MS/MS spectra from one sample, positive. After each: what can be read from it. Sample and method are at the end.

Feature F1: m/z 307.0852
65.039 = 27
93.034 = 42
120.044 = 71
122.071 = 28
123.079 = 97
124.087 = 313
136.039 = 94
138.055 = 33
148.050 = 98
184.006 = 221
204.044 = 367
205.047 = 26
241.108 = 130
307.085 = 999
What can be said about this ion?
Likely Cc1cc(C)nc(NS(=O)(=O)c2ccc(NC=O)cc2)n1 (C13H14N4O3S, [M+H]+). Observed at 1.9 min.
Fragment ions: 307.085 = precursor; 241.108 = C13H13N4O+ (loss of H2O2S); 204.044 = C6H10N3O3S+; 184.006 = C7H6NO3S+ (piece *S(=O)(=O)c1ccc(NC=O)cc1); 148.050 = C7H6N3O+; 138.055 = C7H8NO2+; 136.039 = C7H6NO2+; 124.087 = C6H10N3+ (piece *Nc1nc(C)cc(C)n1); 123.079 = C6H9N3+•; 122.071 = C6H8N3+ (piece *Nc1nc(C)cc(C)n1); 120.044 = C7H6NO+ (piece *c1ccc(NC=O)cc1); 93.034 = C6H5O+; 65.039 = C5H5+
Structure candidates for C13H14N4O3S [M+H]+, most likely first: Cc1cc(C)nc(NS(=O)(=O)c2ccc(NC=O)cc2)n1 73%; not listed 27%

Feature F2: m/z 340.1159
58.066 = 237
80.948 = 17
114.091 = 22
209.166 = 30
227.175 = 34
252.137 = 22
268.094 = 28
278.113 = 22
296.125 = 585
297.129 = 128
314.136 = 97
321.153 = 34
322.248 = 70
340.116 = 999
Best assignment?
Candidate ion formulas, none certain: C12H23NO8P+, score 0.26. Precursor loses CO2 to 296.125. Low-mass fragments fit 58.066 C3H8N+. Observed at 1.9 min.

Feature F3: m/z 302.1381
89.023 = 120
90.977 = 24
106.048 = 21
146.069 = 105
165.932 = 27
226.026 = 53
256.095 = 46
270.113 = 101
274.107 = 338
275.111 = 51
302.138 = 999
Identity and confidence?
Tentative composition C17H20NO4+. Observed at 1.9 min.
Fragment ions: 302.138 = precursor; 274.107 = C15H16NO4+ (loss of C2H4); 270.113 = C16H16NO3+ (loss of CH4O); 89.023 = C3H5O3+

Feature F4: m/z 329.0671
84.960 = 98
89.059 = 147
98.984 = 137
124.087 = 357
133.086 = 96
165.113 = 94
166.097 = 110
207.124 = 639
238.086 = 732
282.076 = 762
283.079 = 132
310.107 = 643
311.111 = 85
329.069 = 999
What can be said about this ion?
Composition C13H14N4NaO3S+; not identified further. Another ion of the same compound would help confirm this. Observed at 1.9 min.

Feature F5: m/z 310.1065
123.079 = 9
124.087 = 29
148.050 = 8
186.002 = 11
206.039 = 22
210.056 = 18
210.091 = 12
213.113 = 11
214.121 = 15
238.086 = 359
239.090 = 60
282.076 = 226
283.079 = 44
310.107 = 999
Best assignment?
Tentative composition C18H16NO4+. Observed at 1.9 min.
Fragment ions: 310.107 = precursor; 282.076 = C16H12NO4+ (loss of C2H4); 238.086 = C15H12NO2+ (loss of C3H4O2); 210.056 = C13H8NO2+

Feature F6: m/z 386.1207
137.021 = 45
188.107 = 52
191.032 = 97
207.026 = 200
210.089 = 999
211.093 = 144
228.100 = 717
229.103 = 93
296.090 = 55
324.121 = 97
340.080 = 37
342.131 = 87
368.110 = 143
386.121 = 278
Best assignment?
Ion C18H21NNaO7+, likely [M+Na]+ of C18H21NO7; structure open. Observed at 1.9 min.
Fragment ions: 386.121 = precursor; 368.110 = C18H19NNaO6+ (loss of H2O); 342.131 = C17H21NNaO5+ (loss of CO2); 324.121 = C17H19NNaO4+ (loss of CH2O3); 296.090 = C15H15NNaO4+ (loss of C3H6O3); 228.100 = C12H15NNaO2+; 210.089 = C12H13NNaO+; 207.026 = C8H8NaO5+; 191.032 = C8H8NaO4+; 188.107 = C12H14NO+; 137.021 = C5H6NaO3+

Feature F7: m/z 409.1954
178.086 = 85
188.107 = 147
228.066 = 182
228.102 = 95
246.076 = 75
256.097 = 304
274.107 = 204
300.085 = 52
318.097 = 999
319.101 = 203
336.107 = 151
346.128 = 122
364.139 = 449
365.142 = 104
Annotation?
Precursor loses C2H7N to 364.139. Observed at 1.9 min.

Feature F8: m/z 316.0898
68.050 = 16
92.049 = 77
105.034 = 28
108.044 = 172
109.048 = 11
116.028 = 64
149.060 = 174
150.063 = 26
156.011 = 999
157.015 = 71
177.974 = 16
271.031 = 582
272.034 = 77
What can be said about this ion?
Candidate ion formulas, none certain: C13H13F3N3O3+, score 0.09. Precursor loses C2H7N to 271.031. Low-mass fragments fit 92.049 C6H6N+. Observed at 2.0 min.

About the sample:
Organism: Homo sapiens
Acquired on: Q Exactive
Study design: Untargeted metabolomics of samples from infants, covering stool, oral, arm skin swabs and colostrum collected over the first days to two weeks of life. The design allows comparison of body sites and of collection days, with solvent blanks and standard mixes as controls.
Extract: ethanol-water (9:1)
Method: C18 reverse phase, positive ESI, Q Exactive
Tags: SEED, untargeted metabolomics, fecal
